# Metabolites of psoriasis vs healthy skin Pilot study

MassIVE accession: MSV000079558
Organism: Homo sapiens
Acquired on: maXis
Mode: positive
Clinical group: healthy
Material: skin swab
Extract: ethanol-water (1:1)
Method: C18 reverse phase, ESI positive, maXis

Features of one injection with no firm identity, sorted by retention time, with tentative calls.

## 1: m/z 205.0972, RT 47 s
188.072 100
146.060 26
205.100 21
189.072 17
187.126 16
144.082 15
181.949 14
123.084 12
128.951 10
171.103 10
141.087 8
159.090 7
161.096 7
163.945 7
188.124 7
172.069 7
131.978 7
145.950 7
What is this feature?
Likely formula C11H12N2O2 ([M+H]+, ion C11H13N2O2+).

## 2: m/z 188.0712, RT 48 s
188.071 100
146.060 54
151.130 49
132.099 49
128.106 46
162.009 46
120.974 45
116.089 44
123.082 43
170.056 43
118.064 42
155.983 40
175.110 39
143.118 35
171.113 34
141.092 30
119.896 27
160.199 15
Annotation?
Tentative composition C11H10NO2+. Some main peaks are unassigned, so the spectrum may be mixed.

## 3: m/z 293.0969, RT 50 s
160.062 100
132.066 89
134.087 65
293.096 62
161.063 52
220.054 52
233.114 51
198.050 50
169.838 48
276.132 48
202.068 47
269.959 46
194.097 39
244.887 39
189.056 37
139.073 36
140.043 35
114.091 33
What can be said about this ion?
Ion formula C10H17N2O8+; adduct and structure open. A better scan would help confirm this.

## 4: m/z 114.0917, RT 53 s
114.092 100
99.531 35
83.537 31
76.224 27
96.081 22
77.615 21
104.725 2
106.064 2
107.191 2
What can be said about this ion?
Ion formula C6H12NO+; adduct and structure open. A better scan would help confirm this.

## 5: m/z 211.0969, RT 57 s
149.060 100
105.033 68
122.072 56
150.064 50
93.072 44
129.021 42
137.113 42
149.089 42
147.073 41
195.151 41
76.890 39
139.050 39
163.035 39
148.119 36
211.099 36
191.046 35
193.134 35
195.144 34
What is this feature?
Likely formula C11H14O4 ([M+H]+, ion C11H15O4+). Some main peaks are unassigned, so the spectrum may be mixed.

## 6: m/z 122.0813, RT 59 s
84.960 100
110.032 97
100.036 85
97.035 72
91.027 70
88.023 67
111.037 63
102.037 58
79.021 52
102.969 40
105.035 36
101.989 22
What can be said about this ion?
Tentative composition C4H12NO3+. Some main peaks are unassigned, so the spectrum may be mixed.

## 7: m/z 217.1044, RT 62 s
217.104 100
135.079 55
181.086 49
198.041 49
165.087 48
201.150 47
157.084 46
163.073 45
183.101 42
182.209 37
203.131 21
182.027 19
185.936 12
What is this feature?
Neutral losses: 3 H2O to 163.073, C2H4O2 to 157.084. Formula: undetermined. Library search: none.

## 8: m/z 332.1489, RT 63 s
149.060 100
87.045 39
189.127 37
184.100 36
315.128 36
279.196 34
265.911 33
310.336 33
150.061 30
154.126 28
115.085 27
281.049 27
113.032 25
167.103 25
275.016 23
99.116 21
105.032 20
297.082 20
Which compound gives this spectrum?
Tentative composition C18H22NO5+. A better scan would help confirm this. Some main peaks are unassigned, so the spectrum may be mixed.

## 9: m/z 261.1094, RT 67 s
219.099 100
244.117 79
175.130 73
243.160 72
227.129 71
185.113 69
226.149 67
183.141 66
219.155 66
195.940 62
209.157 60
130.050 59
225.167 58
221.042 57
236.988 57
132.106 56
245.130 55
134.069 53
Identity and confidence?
Neutral losses: C2H2O to 219.099. Small ions: 130.050 C5H8NO3+. Formula: undetermined. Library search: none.

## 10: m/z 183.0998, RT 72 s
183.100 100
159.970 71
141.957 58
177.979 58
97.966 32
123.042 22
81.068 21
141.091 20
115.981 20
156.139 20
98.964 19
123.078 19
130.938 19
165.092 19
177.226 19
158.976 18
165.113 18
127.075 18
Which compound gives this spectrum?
Neutral losses: C2H4O2 to 123.078. Small ions: 141.091 C8H13O2+. Formula: undetermined. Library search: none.

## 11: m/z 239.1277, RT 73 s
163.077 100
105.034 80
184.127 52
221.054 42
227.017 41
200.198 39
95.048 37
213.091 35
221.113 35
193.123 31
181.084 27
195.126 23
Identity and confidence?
Tentative composition C13H19O4+. This spectrum alone may not be enough to confirm it. Some main peaks are unassigned, so the spectrum may be mixed.

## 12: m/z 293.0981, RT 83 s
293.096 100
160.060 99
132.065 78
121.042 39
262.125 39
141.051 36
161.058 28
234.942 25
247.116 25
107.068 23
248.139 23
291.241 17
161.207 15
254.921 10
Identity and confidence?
[M+H]+ of C10H16N2O8; best candidate, uncertain: EDTA, O=C(O)CN(CCN(CC(=O)O)CC(=O)O)CC(=O)O.

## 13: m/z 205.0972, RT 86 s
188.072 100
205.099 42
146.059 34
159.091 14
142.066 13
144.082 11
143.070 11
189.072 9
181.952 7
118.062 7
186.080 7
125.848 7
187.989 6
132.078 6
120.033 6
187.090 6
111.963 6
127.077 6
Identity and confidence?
Likely formula C11H12N2O2 ([M+H]+, ion C11H13N2O2+).

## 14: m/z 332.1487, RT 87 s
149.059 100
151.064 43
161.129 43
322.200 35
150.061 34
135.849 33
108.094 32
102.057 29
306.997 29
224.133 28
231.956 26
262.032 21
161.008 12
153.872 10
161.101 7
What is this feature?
Tentative composition C18H22NO5+. A better scan would help confirm this. Some main peaks are unassigned, so the spectrum may be mixed.

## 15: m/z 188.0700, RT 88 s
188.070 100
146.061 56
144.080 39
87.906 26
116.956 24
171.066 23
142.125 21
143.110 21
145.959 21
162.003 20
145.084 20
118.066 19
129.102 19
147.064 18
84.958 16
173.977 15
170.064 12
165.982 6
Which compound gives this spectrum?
Tentative composition C11H10NO2+. A better scan would help confirm this. Some main peaks are unassigned, so the spectrum may be mixed.

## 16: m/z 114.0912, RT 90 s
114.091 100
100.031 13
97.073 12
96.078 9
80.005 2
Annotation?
Ion formula C6H12NO+; adduct and structure open. A better scan would help confirm this.

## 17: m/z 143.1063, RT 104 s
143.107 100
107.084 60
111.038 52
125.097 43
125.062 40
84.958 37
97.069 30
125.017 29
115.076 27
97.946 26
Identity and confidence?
Tentative composition C8H15O2+.

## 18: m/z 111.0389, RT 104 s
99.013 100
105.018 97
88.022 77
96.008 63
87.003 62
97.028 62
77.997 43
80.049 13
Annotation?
Formula: undetermined. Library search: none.

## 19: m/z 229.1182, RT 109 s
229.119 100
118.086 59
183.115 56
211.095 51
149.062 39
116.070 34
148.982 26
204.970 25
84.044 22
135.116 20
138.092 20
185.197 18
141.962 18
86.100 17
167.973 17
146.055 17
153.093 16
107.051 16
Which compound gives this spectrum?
Tentative composition C10H17N2O4+.

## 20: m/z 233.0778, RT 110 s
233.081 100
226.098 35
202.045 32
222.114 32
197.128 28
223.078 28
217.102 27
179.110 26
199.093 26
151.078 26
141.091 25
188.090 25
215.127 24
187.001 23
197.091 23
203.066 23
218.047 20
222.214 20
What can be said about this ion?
Neutral losses: CH2O to 203.066. Small ions: 141.091 C8H13O2+. Formula: undetermined. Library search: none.

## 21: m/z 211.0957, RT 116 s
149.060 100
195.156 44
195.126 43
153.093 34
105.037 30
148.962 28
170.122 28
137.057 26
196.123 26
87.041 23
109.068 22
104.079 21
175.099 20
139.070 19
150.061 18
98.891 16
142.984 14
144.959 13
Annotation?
Tentative composition C11H15O4+. A better scan would help confirm this. Some main peaks are unassigned, so the spectrum may be mixed.

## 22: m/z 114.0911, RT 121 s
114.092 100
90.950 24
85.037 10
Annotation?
Ion formula C6H12NO+; adduct and structure open. A better scan would help confirm this.

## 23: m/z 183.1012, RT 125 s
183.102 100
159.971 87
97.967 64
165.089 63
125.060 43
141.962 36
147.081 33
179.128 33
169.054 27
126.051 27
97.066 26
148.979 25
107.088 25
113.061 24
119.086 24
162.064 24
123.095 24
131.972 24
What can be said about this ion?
Ion formula C10H15O3+; adduct and structure open. A better scan would help confirm this. Some main peaks are unassigned, so the spectrum may be mixed.

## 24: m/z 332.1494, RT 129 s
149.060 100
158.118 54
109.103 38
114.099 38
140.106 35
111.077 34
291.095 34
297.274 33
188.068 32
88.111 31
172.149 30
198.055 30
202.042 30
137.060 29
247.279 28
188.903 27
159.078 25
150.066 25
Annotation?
Tentative composition C18H22NO5+. Some main peaks are unassigned, so the spectrum may be mixed.

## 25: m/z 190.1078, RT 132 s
144.103 100 C7H14NO2+ loss of CH2O2
190.107 39 C8H16NO4+ precursor
172.095 20
167.974 10
118.107 9
154.974 8
179.080 7
147.064 6
145.109 5
113.963 5
86.956 5
109.101 5
173.117 5
118.087 5 C5H12NO2+ loss of C3H4O2
173.097 5
146.103 4
153.089 4
162.011 4
Best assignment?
Tentative composition C8H16NO4+. A better scan would help confirm this. Estimated probability 0.83.
